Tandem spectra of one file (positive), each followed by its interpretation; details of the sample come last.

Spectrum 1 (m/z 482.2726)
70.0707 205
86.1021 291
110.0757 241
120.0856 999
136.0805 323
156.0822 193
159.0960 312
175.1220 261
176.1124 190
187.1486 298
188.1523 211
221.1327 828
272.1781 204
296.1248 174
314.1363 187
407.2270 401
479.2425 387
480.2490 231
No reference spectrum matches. No confident formula. Elutes at 3.7 min.

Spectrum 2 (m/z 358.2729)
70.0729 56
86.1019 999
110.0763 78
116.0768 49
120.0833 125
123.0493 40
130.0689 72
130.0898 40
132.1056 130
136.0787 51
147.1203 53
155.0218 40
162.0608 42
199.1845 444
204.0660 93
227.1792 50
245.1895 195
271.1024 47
Tentative composition C18H36N3O4+. Some main peaks are unassigned, so the spectrum may be mixed. Elutes at 3.7 min.

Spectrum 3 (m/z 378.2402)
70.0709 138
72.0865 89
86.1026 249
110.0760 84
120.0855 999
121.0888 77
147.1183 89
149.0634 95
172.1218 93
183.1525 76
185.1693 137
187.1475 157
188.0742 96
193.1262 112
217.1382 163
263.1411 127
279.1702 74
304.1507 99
Tentative composition C20H32N3O4+. Some main peaks are unassigned, so the spectrum may be mixed. Elutes at 3.7 min.

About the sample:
Sample origin: Mus musculus
Acquired on: impact
Study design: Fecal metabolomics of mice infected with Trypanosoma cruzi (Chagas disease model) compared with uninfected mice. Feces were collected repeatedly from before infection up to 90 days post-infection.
Method: LC-MS C18 positive ESI, maXis Impact
Health: healthy
Infection phase: post
Time: day 3 post-infection
Latitude and longitude as deposited: 32.84 N, 117.26 W
Material: feces
Extract: 50% methanol
Treatment: uninfected control
MassIVE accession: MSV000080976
